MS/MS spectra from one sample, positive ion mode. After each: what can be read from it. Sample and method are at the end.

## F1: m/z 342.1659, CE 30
ions = {70.0652: (999, "C4H8N+"), 110.0713: (53, "C5H8N3+"), 116.0707: (153, "C5H10NO2+"), 199.1080: (301, "C9H15N2O3+"), 227.1028: (688, "C10H15N2O4+"), 245.1131: (302, "C10H17N2O5+"), 342.1656: (626, "C15H24N3O6+ (precursor)")}
What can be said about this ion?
[M+H]+ of C15H23N3O6; probably Pro-Glu-Pro, O=C(O)CCC(NC(=O)C1CCCN1)C(=O)N1CCCC1C(=O)O or a near isomer. Class: Polypeptides. RT 440 s.
Possible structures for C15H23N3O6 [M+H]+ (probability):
- 0.72 Pro-Glu-Pro, O=C(O)CCC(NC(=O)C1CCCN1)C(=O)N1CCCC1C(=O)O
- 0.28 something else

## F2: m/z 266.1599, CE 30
ions = {60.0811: (10, "C3H10N+"), 69.0335: (5, "C4H5O+"), 73.0285: (7, "C3H5O2+"), 85.0289: (16, "C4H5O2+"), 87.0445: (28, "C4H7O2+"), 97.0285: (6, "C5H5O2+"), 98.0602: (15, "C5H8NO+"), 99.0441: (7, "C5H7O2+"), 104.1071: (102, "C5H14NO+"), 116.0706: (31, "C5H10NO2+"), 127.0392: (8, "C6H7O3+"), 230.1022: 10, 248.1130: 44, 266.1597: (999, "C11H24NO6+ (precursor)")}
Which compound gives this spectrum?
[M]+ of C11H24NO6; a weak lead is C[N+](C)(C)CCOC1OC(CO)C(O)C(O)C1O or something close to it. Class: Organooxygen compounds. RT 449 s.
Possible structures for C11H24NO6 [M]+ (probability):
- 0.63 C[N+](C)(C)CCOC1OC(CO)C(O)C(O)C1O
- 0.04 C[N+](C)(C)CCOCC1OC(O)C(O)C(O)C1O
- 0.33 something else

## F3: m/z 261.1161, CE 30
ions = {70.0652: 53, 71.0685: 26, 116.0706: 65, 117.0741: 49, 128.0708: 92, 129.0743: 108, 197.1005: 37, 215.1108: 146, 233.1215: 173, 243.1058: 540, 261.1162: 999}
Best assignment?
The ion is C11H18NO6+. The selected precursor is its M+1 isotope peak. RT 445 s.

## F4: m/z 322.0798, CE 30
ions = {81.0340: (91, "C5H5O+"), 112.0505: (999, "C4H6N3O+")}
What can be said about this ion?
Best ion formula, uncertain: C10H17N3O7P+. RT 449 s.

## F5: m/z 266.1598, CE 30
ions = {60.0810: (12, "C3H10N+"), 69.0336: (8, "C4H5O+"), 73.0283: (9, "C3H5O2+"), 84.0814: (7, "C5H10N+"), 85.0289: (18, "C4H5O2+"), 87.0445: (31, "C4H7O2+"), 98.0602: (10, "C5H8NO+"), 99.0439: (9, "C5H7O2+"), 104.1070: (85, "C5H14NO+"), 116.0705: (18, "C5H10NO2+"), 127.0389: (9, "C6H7O3+"), 230.1033: 7, 248.1132: 37, 266.1596: (999, "C11H24NO6+ (precursor)")}
Best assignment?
[M]+ of C11H24NO6; a weak lead is C[N+](C)(C)CCOC1OC(CO)C(O)C(O)C1O or something close to it. Class: Organooxygen compounds. RT 444 s.
Possible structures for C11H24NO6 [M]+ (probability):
- 0.62 C[N+](C)(C)CCOC1OC(CO)C(O)C(O)C1O
- 0.04 C[N+](C)(C)CCOCC1OC(O)C(O)C(O)C1O
- 0.34 something else

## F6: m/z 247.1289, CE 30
ions = {72.0808: (999, "C4H10N+ valine immonium"), 84.0449: (393, "C4H6NO+"), 118.0862: (932, "C5H12NO2+"), 130.0500: (185, "C5H8NO3+"), 156.1020: (57, "C8H14NO2+"), 184.0970: (300, "C9H14NO3+"), 229.1192: (41, "C10H17N2O4+"), 230.1025: (213, "C10H16NO5+"), 247.1294: (545, "C10H19N2O5+ (precursor)")}
Which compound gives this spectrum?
[M+H]+ of C10H18N2O5, probably gamma-glutamylvaline, CC(C)C(NC(=O)CCC(N)C(=O)O)C(=O)O. Class: Carboxylic acids and derivatives. RT 442 s.
Possible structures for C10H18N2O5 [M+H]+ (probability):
- 0.71 gamma-glutamylvaline, CC(C)C(NC(=O)CCC(N)C(=O)O)C(=O)O
- 0.04 2-amino-5-[[(1S)-1-carboxybutyl]amino]-5-oxopentanoic acid, CCCC(NC(=O)CCC(N)C(=O)O)C(=O)O
- 0.25 something else

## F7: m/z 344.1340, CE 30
ions = {70.0651: (61, "C4H8N+"), 72.0809: (58, "C4H10N+"), 97.0288: (46, "C5H5O2+"), 107.0494: (44, "C7H7O+"), 123.0440: (51, "C7H7O2+"), 136.0760: (134, "C8H10NO+"), 147.0444: (40, "C9H7O2+"), 148.0759: (111, "C9H10NO+"), 165.0548: (146, "C9H9O3+"), 182.0815: (120, "C9H12NO3+"), 194.0813: (48, "C10H12NO3+"), 280.1180: (241, "C14H18NO5+"), 308.1132: (303, "C15H18NO6+"), 326.1235: (999, "C15H20NO7+")}
What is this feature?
[M+H]+ of C15H21NO8; probably N-Fructosyl tyrosine, O=C(O)C(Cc1ccc(O)cc1)NCC1(O)OC(CO)C(O)C1O or a near isomer. Class: Carboxylic acids and derivatives. RT 441 s.
Possible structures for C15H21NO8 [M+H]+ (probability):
- 0.18 N-(1-deoxy-fructopyranos-1-yl)-tyrosine betaine, O=C(O)C(Cc1ccc(O)cc1)NCC1(O)OCC(O)C(O)C1O
- 0.17 N-Fructosyl tyrosine, O=C(O)C(Cc1ccc(O)cc1)NCC1(O)OC(CO)C(O)C1O
- 0.03 O=C(O)C(Cc1ccc(O)cc1)NCC(=O)C(O)C(O)C(O)CO
- 0.62 something else

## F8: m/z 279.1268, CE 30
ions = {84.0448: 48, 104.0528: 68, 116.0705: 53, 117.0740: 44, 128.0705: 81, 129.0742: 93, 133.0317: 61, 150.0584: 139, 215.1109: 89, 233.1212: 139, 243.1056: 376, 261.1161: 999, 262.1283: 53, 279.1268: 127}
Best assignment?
The ion is C11H20NO7+. The selected precursor is its M+1 isotope peak. RT 442 s.

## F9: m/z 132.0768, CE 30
ions = {86.0968: 154, 90.0553: (999, "C3H8NO2+"), 132.0768: (567, "C4H10N3O2+ (precursor)")}
Identity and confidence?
[M+H]+ of C4H9N3O2, probably Creatine, CN(CC(=O)O)C(=N)N. Class: Carboxylic acids and derivatives. RT 445 s.
Possible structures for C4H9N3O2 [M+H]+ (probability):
- 0.89 Creatine, CN(CC(=O)O)C(=N)N
- 0.11 something else

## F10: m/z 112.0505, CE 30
ions = {69.0448: (50, "C3H5N2+"), 94.0403: (13, "C4H4N3+"), 95.0243: (128, "C4H3N2O+"), 95.0609: 12, 112.0505: (999, "C4H6N3O+ (precursor)")}
Annotation?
[M+H]+ of C4H5N3O; probably Cytosine, N=c1ccnc(O)[nH]1 or a near isomer. Class: Diazines. RT 449 s.
Possible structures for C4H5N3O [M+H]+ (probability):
- 0.45 Cytosine, N=c1ccnc(O)[nH]1
- 0.55 something else

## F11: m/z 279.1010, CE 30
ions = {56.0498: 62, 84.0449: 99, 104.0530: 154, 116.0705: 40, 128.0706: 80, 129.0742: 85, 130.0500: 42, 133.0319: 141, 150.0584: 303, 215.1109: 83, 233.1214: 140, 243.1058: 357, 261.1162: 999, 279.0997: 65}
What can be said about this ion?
The ion is C10H19N2O5S+. Much of the strong signal is not assigned to this ion. The spectrum may be mixed. RT 443 s.

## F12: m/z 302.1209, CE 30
ions = {84.0449: (20, "C4H6NO+"), 99.0555: 34, 102.0553: (16, "C4H8NO2+"), 127.0502: 100, 140.0684: (28, "C5H11NNaO2+"), 143.0316: (107, "C4H8NaO4+"), 155.0449: 19, 182.0789: (130, "C7H13NNaO3+"), 201.0601: 19, 202.0688: (20, "C6H13NNaO5+"), 204.1000: 20, 222.1102: (33, "C10H17NNaO3+"), 238.0825: 48, 256.0927: 61, 266.1000: 34, 284.0857: 24, 284.1175: 27, 302.1208: (999, "C11H21NNaO7+ (precursor)")}
What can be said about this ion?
[M+Na]+ of C11H21NO7; a weak lead is CC(C)C(NC(C=O)C(O)C(O)C(O)CO)C(=O)O or something close to it. RT 446 s.
Possible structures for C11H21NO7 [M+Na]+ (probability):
- 0.30 CC(C)C(NC(C=O)C(O)C(O)C(O)CO)C(=O)O
- 0.70 something else

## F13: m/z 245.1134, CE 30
ions = {70.0652: (80, "C4H8N+"), 71.0686: 14, 97.0284: (10, "C5H5O2+"), 128.0898: 7, 137.0708: (7, "C7H9N2O+"), 150.0923: (7, "C9H12NO+"), 155.0810: (16, "C7H11N2O2+"), 184.0854: 7, 186.1001: 163, 197.0936: 9, 199.1162: 23, 209.0927: (32, "C10H13N2O3+"), 227.1029: (11, "C10H15N2O4+"), 230.0899: (113, "C9H14N2O5+•"), 245.1133: (999, "C10H17N2O5+ (precursor)")}
Annotation?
[M+H]+ of C10H16N2O5, probably palythine, COC1C(=N)CC(O)(CO)CC1=NCC(=O)O. Class: Carboxylic acids and derivatives. RT 440 s.
Possible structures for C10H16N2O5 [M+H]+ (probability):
- 0.83 palythine, COC1C(=N)CC(O)(CO)CC1=NCC(=O)O
- 0.17 something else

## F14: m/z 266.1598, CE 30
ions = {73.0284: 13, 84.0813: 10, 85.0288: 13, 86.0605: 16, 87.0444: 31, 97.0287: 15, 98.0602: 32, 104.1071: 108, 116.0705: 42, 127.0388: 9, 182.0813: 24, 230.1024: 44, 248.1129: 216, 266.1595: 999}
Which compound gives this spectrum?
The ion is C11H24NO6+. RT 453 s.

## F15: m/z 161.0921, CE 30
ions = {72.0808: (41, "C4H10N+"), 87.0320: 212, 90.0553: (999, "C3H8NO2+"), 98.0604: (90, "C5H8NO+"), 101.0714: (53, "C4H9N2O+"), 102.0550: (41, "C4H8NO2+"), 115.0868: (181, "C5H11N2O+"), 144.0659: (223, "C6H10NO3+"), 161.0921: (373, "C6H13N2O3+ (precursor)")}
Annotation?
[M+H]+ of C6H12N2O3; probably alanyl-L-alanine, CC(N)C(=O)NC(C)C(=O)O or a near isomer. Class: Carboxylic acids and derivatives. RT 442 s.
Possible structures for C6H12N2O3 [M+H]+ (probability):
- 0.71 alanyl-L-alanine, CC(N)C(=O)NC(C)C(=O)O
- 0.29 something else

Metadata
Mass spectrometer: Thermo Q Exactive HF hybrid Orbitrap
Sample metadata: run type: pooled QC; material: Feces; chromatography: HILIC; XBridge BEH Amide (100 x 2.1mm,2.5um)
Project: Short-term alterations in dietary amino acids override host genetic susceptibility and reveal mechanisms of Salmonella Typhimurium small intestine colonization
